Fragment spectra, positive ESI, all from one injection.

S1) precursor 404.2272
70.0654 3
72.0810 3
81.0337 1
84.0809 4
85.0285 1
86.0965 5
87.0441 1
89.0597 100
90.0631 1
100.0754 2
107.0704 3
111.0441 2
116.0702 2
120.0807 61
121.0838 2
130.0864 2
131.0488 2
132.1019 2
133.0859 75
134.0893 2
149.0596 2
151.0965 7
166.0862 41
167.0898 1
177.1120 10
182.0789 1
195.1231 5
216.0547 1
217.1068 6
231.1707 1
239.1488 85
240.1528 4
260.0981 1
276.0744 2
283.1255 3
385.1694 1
Ranked ion formulas (unconfirmed): C19H34NO8+ (score 0.83, explains 95%). If right, neutral C19H30O8, [M+NH4]+. Under C19H34NO8+: peaks explained: 239.1488 C10H23O6+, 217.1068 C10H17O5+, 195.1231 C8H19O5+, 177.1120 C8H17O4+, 166.0862 C9H12NO2+, 151.0965 C6H15O4+, 133.0859 C6H13O3+, 89.0597 C4H9O2+. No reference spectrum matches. Observed at 34 s.

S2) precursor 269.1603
59.0496 4
70.0654 7 C4H8N+
72.0810 4
74.0967 3
84.0808 22 C5H10N+
86.0965 8 C5H12N+
87.0441 10 C4H7O2+
89.0597 28
103.0389 34 C4H7O3+
109.0760 4
110.0712 100 C5H8N3+
114.0913 12 C6H12NO+
120.0808 4
121.0853 11
123.0915 5 C7H11N2+
130.0861 6 C6H12NO2+
131.0703 9 C6H11O3+
133.0858 20
134.0964 5 C9H12N+
138.0662 5 C6H8N3O+
138.0912 15 C8H12NO+
139.0865 3
147.0650 4
156.0767 16 C6H10N3O2+
178.1352 3
179.1542 19 C11H19N2+ (CH2N2O3 lost)
195.1122 11 C10H15N2O2+ (C2H6N2O lost)
199.1076 5 C9H15N2O3+ (C3H6N2 lost)
205.1333 7
207.1235 13 C10H15N4O+ (C2H6O2 lost)
222.1118 8
223.1435 4
223.1554 8 C11H19N4O+ (CH2O2 lost)
235.1173 5
251.1486 10
253.1279 12
Tentatively Histidinyl-Isoleucine, CCC(C)C(NC(=O)C(N)Cc1c[nH]cn1)C(=O)O or a related isomer (C12H20N4O3, [M+H]+). Estimated probability 0.65. Observed at 34 s.
Structure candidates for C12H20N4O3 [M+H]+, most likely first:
- Histidinyl-Isoleucine, CCC(C)C(NC(=O)C(N)Cc1c[nH]cn1)C(=O)O, p=20%
- Histidinyl-Leucine, CC(C)CC(NC(=O)C(N)Cc1c[nH]cn1)C(=O)O, p=9%
- none of these, p=71%

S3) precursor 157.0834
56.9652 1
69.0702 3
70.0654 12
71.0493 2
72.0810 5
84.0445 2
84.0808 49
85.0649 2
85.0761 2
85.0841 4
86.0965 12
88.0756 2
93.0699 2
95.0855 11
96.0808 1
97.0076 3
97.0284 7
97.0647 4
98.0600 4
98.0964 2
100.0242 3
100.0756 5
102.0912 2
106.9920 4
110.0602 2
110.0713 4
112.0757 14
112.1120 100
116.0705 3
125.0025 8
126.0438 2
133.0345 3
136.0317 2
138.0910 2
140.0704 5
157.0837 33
Low-mass fragments fit 112.0757 C6H10NO+, 97.0284 C5H5O2+, 84.0808 C5H10N+. Often a marker: 84.0808 (lysine or pipecolate immonium); isomers are possible. No confident formula. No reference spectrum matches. Observed at 34 s.

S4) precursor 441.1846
70.0654 23 C4H8N+
74.0602 12 C3H8NO+
81.0335 10 C5H5O+
85.0284 34 C4H5O2+
86.0965 33 C5H12N+
89.0596 13 C4H9O2+
97.0284 31 C5H5O2+
113.0597 11 C6H9O2+
114.0549 24 C5H8NO2+
116.0706 86 C5H10NO2+
120.0808 12 C8H10N+
121.0647 15 C8H9O+
127.0393 10 C6H7O3+
132.1018 52 C6H14NO2+
136.0757 39 C8H10NO+
143.0701 20 C7H11O3+
147.0437 10 C9H7O2+
150.0913 10 C9H12NO+
157.1336 21 C8H17N2O+
160.0759 10 C10H10NO+
166.0860 10 C9H12NO2+
178.0861 100 C10H12NO2+
203.1391 58 C9H19N2O3+
214.0863 12 C13H12NO2+
233.1497 16 C10H21N2O4+
239.1490 15 C10H23O6+
240.0749 14 C10H12N2O5+•
242.1001 12
262.1068 14 C14H16NO4+
279.1335 31 C14H19N2O4+
280.1169 34 C14H18NO5+
321.1441 54 C16H21N2O5+
330.1071 14 C13H18N2O8+•
357.1447 68 C19H21N2O5+ (CH8O4 lost)
405.1655 70 C20H25N2O7+ (2 H2O lost)
423.1750 13 C20H27N2O8+ (H2O lost)
C20H29N2O9+; most likely C20H28N2O9 as [M+H]+. No structure assigned. Estimated probability 0.75. Observed at 35 s.

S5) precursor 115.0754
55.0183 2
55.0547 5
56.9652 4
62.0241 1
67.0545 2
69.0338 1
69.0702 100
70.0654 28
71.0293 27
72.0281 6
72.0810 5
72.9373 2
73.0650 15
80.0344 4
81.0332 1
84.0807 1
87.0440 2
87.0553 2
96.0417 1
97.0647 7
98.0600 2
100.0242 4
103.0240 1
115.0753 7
Neutral losses: C2H2O to 73.0650, CH2O2 to 69.0702. Low-mass fragments fit 97.0647 C6H9O+, 73.0650 C4H9O+, 70.0654 C4H8N+, 69.0702 C5H9+, 55.0547 C4H7+. Often a marker: 70.0654 (proline immonium); isomers are possible. No confident formula. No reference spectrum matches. Observed at 35 s.

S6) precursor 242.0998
70.0654 14 C4H8N+
72.0811 4 C4H10N+
83.0493 4 C5H7O+
83.0605 10
84.0445 5 C4H6NO+
84.0809 15 C5H10N+
86.0965 11 C5H12N+
89.0597 17 C4H9O2+
90.0629 6
91.0636 5
100.0756 3 C5H10NO+
105.0033 8
111.0440 16 C6H7O2+
112.0369 10 C3H7NNaO2+
116.0706 4 C5H10NO2+
121.0648 9 C8H9O+
128.0704 4 C6H10NO2+
129.1021 4
133.0856 4 C6H13O3+
134.0885 3
135.0904 5
141.1020 3
144.1018 6 C7H14NO2+ (C2H3NaO3 lost)
153.0523 9 C6H10NaO3+ (C3H7NO2 lost)
178.0853 3
196.1264 5
196.1447 5
197.1282 10
197.1649 3
200.0765 3
201.0607 12
218.9836 16
219.0711 5
224.0906 15
225.1597 11
242.0998 100 C9H17NNaO5+ (precursor)
Likely pantothenic acid, CC(C)(CO)C(O)C(=O)NCCC(=O)O (C9H17NO5, [M+Na]+). This scan alone may not settle the call. Estimated probability 0.72. Observed at 35 s.
Structure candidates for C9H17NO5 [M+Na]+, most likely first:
- pantothenic acid, CC(C)(CO)C(O)C(=O)NCCC(=O)O, p=72%
- 2-[(2,4-dihydroxy-3,3-dimethylbutanoyl)amino]propanoic acid, CC(NC(=O)C(O)C(C)(C)CO)C(=O)O, p=6%
- none of these, p=22%

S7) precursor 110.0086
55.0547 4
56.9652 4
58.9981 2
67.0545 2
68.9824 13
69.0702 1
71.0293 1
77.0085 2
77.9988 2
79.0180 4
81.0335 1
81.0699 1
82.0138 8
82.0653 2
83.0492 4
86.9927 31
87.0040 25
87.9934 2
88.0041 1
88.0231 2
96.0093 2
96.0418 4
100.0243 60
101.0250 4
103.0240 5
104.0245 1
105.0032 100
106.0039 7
Probably not a sample metabolite as such: magnesium adduct ion, MgC3H4NO2+. Estimated probability 0.88. Observed at 35 s.

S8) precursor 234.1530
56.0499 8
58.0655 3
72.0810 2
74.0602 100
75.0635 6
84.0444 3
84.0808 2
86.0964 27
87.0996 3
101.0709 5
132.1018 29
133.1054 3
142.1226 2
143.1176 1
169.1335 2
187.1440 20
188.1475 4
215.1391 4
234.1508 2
Tentatively Ile-Thr, CCC(C)C(N)C(=O)NC(C(=O)O)C(C)O or a related isomer (C10H20N2O4, [M+H]+). The selected precursor is its M+1 isotope peak. Estimated probability 0.50. Observed at 36 s.

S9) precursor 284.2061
87.0441 1
89.0597 82 C4H9O2+
90.0633 1
107.0704 2
133.0859 64 C6H13O3+
134.0895 2
151.0965 5 C6H15O4+
177.1121 11
195.1227 4 C8H19O5+ (C4H11NO lost)
239.1489 100 C10H23O6+ (C2H7N lost)
240.1520 4
266.1857 3
Tentatively 3,6,9,12,15-Pentaoxaheptadecan-1-ol, CCOCCOCCOCCOCCOCCO (C12H26O6, [M+NH4]+). Estimated probability 0.55. Observed at 36 s.
Structure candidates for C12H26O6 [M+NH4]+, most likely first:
- 3,6,9,12,15-Pentaoxaheptadecan-1-ol, CCOCCOCCOCCOCCOCCO, p=55%
- none of these, p=45%

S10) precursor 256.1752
87.0441 1
89.0597 100 C4H9O2+
90.0629 2
107.0702 2
133.0858 62 C6H13O3+
134.0885 2
148.1119 2
151.0964 5 C6H15O4+
175.1230 2
177.1120 8 C8H17O4+ (C2H9NO2 lost)
195.1228 4
239.1488 58 C10H23O6+ (NH3 lost)
240.1521 3
[M+NH4]+ of C10H22O6; probably pentaethylene glycol, OCCOCCOCCOCCOCCO or a near isomer. Estimated probability 0.75. Observed at 36 s.
Structure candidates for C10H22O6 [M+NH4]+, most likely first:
- pentaethylene glycol, OCCOCCOCCOCCOCCO, p=46%
- none of these, p=54%

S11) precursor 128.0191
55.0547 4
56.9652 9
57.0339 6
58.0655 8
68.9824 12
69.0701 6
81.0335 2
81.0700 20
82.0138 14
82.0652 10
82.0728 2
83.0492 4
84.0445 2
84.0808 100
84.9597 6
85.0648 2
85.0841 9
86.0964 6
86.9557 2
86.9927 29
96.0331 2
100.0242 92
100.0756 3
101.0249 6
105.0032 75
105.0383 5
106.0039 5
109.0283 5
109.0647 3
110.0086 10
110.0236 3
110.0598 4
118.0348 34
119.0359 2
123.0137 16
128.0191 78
Probably not a sample metabolite as such: magnesium adduct ion, MgC3H6NO3+. Estimated probability 0.86. Observed at 36 s.

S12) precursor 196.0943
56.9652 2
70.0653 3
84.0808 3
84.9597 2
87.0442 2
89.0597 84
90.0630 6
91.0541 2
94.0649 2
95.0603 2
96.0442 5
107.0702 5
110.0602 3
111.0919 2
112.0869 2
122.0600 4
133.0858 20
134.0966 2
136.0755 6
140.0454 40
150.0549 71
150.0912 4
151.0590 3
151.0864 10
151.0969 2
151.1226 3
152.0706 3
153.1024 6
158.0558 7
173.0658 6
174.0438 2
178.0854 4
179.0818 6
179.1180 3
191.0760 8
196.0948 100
Composition C8H15NNaO3+; not identified further. Another ion of the same compound would help confirm this. Observed at 37 s.

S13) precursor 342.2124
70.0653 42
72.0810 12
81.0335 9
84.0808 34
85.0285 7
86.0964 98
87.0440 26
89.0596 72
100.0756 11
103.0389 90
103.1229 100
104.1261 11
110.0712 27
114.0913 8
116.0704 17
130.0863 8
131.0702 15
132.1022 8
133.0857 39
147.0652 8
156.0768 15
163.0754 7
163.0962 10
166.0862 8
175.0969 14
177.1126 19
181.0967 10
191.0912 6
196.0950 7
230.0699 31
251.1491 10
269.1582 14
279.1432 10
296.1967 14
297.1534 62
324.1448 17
Low-mass fragments fit 132.1022 C6H14NO2+, 131.0702 C6H11O3+, 130.0863 C6H12NO2+, 116.0704 C5H10NO2+, 114.0913 C6H12NO+, 110.0712 C5H8N3+, 103.1229 C5H15N2+, 103.0389 C4H7O3+, 89.0596 C4H9O2+, 87.0440 C4H7O2+, 86.0964 C5H12N+, 85.0285 C4H5O2+, 84.0808 C5H10N+, 81.0335 C5H5O+, 72.0810 C4H10N+, 70.0653 C4H8N+. Often a marker: 110.0712 (histidine immonium), 89.0596 (polyethylene glycol unit), 86.0964 (leucine or isoleucine immonium); isomers are possible. Ranked ion formulas (unconfirmed): C15H28N5O4+ (score 0.12, explains 82%). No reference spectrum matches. Observed at 37 s.

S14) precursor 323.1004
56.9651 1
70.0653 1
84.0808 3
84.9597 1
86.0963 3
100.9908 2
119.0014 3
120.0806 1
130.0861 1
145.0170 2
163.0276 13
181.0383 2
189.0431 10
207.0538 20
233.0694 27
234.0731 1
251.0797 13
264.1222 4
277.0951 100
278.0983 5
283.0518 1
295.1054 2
Reads as metal adduct ion. Estimated probability 0.51. Observed at 38 s.

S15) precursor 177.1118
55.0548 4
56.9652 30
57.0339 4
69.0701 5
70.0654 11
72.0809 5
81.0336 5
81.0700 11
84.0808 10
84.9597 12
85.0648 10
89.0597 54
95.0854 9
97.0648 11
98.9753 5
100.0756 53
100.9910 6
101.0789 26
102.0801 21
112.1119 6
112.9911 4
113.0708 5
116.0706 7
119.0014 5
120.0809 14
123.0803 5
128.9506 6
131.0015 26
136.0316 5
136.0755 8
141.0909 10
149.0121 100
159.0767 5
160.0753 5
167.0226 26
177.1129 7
The ion at 89.0597 would be the monomer if this is a proton-bound dimer. Neutral losses: C2H5NO2 to 102.0801. Low-mass fragments fit 120.0809 C8H10N+, 116.0706 C5H10NO2+, 112.1119 C7H14N+, 100.0756 C5H10NO+, 89.0597 C4H9O2+, 85.0648 C5H9O+, 84.0808 C5H10N+, 72.0809 C4H10N+, 70.0654 C4H8N+, 69.0701 C5H9+. Often a marker: 89.0597 (polyethylene glycol unit); isomers are possible. No confident formula. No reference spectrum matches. Observed at 38 s.

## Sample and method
Organism or sample type: Homo sapiens
Acquired on: Q Exactive
Study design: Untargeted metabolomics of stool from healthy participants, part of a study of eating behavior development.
Clinical group: healthy
Material: stool
Extract: ethanol-water (9:1)
Method: C18 RP-UHPLC, Q Exactive, positive mode
Project: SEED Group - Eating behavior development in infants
